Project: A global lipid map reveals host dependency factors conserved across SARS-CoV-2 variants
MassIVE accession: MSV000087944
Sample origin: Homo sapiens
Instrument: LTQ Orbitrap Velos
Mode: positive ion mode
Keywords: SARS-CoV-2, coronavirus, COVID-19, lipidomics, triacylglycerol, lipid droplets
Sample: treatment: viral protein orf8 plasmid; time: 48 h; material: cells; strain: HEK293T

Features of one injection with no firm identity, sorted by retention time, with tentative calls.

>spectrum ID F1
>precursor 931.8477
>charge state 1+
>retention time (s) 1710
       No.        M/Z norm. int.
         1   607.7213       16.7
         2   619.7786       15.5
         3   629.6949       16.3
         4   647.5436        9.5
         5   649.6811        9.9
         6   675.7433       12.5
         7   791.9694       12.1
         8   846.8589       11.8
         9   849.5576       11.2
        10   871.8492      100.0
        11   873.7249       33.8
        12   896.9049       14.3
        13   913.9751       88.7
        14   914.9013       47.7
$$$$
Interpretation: Ion formula probably C58H111N2O6+. This ion alone may not settle the call.

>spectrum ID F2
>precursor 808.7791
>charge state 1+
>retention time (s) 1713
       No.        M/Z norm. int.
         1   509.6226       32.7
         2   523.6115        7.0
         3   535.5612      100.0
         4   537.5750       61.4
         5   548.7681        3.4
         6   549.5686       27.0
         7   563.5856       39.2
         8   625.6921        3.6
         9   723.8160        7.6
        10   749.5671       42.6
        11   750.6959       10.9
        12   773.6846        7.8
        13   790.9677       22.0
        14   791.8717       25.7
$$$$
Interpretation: Ion formula probably C51H102NO5+.

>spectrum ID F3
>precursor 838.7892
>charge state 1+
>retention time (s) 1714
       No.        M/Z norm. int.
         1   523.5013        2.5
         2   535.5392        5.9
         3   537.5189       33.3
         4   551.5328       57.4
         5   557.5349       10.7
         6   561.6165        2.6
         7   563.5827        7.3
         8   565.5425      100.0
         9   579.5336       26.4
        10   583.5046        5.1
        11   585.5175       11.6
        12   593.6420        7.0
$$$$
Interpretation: Ion formula C52H104NO6+; adduct and structure open. A better scan would help confirm this.

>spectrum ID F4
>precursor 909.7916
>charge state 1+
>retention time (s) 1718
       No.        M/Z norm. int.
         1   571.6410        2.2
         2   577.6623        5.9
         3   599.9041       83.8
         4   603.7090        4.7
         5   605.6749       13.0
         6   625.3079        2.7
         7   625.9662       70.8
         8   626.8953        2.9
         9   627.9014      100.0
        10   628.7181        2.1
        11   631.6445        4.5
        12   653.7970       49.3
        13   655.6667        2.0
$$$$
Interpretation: Ion formula C57H106NaO6+; adduct and structure open. A better scan would help confirm this. Much of the strong signal is not assigned to this ion.

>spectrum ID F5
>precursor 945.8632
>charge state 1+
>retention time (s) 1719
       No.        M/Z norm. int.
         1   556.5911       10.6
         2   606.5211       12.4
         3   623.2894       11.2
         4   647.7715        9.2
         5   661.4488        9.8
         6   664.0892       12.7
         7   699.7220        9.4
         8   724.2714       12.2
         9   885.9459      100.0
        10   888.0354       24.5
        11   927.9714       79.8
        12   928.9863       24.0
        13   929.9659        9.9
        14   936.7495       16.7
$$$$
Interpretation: Ion formula probably C59H113N2O6+. This ion alone may not settle the call.

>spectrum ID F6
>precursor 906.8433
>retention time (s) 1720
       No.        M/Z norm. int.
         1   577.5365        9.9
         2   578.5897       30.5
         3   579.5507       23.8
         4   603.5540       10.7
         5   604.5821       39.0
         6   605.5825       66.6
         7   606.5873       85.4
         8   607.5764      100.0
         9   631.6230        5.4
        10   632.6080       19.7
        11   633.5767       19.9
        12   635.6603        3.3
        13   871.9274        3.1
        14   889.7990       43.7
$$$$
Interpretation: Ion formula C57H110NO6+; adduct and structure open. The selected precursor is its M+2 isotope peak.

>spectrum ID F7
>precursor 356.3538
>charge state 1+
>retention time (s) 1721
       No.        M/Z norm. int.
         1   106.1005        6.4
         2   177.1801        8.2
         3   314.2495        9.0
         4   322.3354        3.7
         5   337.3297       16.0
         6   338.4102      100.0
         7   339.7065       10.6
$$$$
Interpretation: Ion formula C22H46NO2+; adduct and structure open. Much of the strong signal is not assigned to this ion.

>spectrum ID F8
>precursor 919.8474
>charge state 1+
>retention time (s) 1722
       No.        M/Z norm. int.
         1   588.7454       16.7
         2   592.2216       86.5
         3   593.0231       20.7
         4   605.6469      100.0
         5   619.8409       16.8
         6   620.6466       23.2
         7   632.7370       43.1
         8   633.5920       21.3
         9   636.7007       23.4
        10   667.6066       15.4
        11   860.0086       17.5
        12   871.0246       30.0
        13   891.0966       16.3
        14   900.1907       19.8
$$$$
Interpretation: Ion formula probably C57H111N2O6+. This ion alone may not settle the call.

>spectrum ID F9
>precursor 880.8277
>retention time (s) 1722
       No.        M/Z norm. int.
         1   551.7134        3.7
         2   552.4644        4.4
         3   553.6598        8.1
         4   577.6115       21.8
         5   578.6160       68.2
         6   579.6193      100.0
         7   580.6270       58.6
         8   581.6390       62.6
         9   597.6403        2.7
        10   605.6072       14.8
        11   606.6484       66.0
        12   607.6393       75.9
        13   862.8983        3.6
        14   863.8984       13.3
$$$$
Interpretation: Ion formula probably C55H108NO6+. The selected precursor is its M+2 isotope peak.

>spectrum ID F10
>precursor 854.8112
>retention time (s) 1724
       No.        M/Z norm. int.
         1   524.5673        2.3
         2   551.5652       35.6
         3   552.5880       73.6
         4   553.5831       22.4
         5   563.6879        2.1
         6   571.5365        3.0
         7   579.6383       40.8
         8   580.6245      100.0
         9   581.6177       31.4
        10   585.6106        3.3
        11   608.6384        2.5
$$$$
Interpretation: Ion formula probably C53H106NO6+. The selected precursor is its M+2 isotope peak.

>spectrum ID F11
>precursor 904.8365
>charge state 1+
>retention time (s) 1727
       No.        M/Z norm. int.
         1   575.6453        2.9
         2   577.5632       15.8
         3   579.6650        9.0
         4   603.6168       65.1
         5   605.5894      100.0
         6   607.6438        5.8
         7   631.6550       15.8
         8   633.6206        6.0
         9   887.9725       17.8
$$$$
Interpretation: Likely formula C57H106O6 ([M+NH4]+, ion C57H110NO6+).

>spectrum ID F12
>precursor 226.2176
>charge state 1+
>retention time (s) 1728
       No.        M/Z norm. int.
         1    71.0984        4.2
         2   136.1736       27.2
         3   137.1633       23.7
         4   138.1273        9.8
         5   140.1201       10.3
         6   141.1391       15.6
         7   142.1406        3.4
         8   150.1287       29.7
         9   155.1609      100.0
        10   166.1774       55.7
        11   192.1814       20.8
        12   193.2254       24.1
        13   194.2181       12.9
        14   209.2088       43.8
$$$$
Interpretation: Ion formula probably C14H28NO+. A better scan would help confirm this. Much of the strong signal is not assigned to this ion.

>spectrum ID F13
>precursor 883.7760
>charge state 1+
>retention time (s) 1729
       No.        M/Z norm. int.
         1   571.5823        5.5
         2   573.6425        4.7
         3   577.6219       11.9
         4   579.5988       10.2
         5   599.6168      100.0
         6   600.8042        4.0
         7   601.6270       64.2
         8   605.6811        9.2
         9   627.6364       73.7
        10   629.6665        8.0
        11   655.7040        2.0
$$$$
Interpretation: Likely formula C55H104O6 ([M+Na]+, ion C55H104NaO6+). Class: Glycerolipids. A better scan would help confirm this.
Fragment ions: 601.6270 C40H82NaO+ | 599.6168 C42H79O+

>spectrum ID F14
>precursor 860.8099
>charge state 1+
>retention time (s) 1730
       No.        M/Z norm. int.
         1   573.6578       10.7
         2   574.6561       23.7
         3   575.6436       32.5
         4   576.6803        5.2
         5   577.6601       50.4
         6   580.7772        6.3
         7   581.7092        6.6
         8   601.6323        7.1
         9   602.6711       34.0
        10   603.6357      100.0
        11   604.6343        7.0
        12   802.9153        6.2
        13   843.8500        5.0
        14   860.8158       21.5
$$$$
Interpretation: Ion formula probably C55H106NO5+.

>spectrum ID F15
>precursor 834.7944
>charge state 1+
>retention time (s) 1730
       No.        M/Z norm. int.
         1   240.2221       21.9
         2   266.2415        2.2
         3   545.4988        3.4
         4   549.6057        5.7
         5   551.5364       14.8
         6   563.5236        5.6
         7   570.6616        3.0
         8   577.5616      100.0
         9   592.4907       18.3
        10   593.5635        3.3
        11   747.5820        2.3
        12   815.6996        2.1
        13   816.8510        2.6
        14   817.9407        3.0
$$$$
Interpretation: Ion formula probably C53H104NO5+.

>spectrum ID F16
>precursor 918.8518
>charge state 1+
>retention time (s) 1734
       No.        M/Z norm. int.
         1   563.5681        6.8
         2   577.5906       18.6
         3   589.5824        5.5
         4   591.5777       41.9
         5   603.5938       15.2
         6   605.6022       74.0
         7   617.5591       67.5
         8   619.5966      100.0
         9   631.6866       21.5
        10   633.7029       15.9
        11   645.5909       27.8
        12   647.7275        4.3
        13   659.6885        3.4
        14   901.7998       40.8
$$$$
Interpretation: Ion formula probably C58H112NO6+.

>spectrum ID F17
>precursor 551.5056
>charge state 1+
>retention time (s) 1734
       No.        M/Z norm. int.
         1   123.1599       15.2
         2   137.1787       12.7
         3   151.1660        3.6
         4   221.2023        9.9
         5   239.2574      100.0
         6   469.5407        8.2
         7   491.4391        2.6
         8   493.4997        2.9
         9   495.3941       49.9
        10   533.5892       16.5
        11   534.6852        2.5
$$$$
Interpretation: Ion formula C35H67O4+; adduct and structure open. A better scan would help confirm this.

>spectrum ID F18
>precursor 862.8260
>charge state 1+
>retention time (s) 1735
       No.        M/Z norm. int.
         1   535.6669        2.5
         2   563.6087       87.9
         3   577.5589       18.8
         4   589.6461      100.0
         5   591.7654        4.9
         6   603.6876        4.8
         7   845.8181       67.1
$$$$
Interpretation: Ion formula probably C55H108NO5+. A better scan would help confirm this.

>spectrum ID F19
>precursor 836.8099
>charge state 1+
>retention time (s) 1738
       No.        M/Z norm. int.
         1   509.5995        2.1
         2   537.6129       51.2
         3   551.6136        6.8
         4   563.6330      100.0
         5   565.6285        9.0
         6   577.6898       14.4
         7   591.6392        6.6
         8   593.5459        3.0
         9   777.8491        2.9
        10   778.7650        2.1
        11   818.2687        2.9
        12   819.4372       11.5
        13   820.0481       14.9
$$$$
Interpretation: Ion formula probably C53H106NO5+.

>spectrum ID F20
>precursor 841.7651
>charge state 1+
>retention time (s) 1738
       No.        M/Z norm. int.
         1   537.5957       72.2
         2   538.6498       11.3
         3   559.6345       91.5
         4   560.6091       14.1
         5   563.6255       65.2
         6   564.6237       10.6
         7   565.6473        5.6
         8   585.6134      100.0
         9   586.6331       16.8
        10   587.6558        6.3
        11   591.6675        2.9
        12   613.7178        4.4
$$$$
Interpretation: Ion formula C53H102NaO5+; adduct and structure open. This ion alone may not settle the call.

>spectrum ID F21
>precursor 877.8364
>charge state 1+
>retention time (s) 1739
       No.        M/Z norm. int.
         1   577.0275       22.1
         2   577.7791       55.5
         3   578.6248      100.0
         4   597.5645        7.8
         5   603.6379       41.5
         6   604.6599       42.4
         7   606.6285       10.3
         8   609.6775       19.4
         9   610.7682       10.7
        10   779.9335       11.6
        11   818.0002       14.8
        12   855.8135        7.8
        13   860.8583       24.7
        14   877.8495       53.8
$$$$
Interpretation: Ion formula probably C55H109N2O5+. A better scan would help confirm this.

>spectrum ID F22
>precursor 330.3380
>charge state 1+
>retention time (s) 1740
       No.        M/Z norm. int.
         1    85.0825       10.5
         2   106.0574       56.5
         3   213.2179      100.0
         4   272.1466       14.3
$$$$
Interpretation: Ion formula C20H44NO2+; adduct and structure open. Much of the strong signal is not assigned to this ion.

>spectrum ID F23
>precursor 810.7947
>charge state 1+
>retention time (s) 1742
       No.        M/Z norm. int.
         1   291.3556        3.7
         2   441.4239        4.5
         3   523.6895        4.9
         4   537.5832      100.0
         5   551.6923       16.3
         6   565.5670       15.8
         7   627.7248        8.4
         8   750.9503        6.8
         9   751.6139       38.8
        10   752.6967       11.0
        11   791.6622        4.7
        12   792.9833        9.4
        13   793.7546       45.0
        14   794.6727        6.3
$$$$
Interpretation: Ion formula probably C51H104NO5+. A better scan would help confirm this.

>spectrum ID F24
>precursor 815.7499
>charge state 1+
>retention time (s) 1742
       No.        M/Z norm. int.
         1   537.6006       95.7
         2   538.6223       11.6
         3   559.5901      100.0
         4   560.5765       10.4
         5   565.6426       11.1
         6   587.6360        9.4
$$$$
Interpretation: Ion formula probably C51H100NaO5+. This ion alone may not settle the call.

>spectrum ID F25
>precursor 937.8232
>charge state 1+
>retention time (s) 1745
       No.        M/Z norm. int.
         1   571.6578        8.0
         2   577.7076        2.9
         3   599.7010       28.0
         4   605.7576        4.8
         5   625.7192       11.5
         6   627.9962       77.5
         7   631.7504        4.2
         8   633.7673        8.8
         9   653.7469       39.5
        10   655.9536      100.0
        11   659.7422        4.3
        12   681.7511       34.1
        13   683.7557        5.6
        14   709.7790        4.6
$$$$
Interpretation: Ion formula C59H110NaO6+; adduct and structure open. A better scan would help confirm this.

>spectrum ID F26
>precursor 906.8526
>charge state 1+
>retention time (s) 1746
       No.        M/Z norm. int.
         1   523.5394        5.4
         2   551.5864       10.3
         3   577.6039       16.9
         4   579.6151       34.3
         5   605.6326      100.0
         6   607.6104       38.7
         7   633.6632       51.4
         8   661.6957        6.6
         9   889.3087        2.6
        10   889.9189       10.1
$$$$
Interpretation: Ion formula probably C57H112NO6+.

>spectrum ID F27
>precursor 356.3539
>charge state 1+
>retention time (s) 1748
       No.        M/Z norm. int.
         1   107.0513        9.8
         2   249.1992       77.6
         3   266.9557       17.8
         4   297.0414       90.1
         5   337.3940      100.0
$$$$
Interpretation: Ion formula C22H46NO2+; adduct and structure open.

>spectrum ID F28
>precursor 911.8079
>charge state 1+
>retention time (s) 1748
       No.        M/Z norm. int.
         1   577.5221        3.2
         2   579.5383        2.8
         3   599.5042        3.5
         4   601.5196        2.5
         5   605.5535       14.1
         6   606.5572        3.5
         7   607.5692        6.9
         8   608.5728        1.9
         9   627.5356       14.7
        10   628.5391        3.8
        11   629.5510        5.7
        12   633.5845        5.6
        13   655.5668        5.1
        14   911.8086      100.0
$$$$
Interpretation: Likely formula C57H108O6 ([M+Na]+, ion C57H108NaO6+). Class: Glycerolipids.
Fragment ions: 911.8086 precursor | 655.5668 C41H76NaO4+ | 629.5510 C39H74NaO4+ | 627.5356 C39H72NaO4+ | 607.5692 C39H75O4+ | 605.5535 C39H73O4+ | 601.5196 C37H70NaO4+ | 599.5042 C37H68NaO4+ | 579.5383 C37H71O4+ | 577.5221 C37H69O4+

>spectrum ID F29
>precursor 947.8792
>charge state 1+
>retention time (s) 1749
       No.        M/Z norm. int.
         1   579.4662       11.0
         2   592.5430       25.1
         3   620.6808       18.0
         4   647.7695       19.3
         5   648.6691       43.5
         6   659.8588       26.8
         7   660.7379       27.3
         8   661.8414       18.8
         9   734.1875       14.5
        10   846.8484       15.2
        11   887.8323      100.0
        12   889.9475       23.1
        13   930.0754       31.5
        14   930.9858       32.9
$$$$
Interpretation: Ion formula probably C59H115N2O6+. This ion alone may not settle the call.
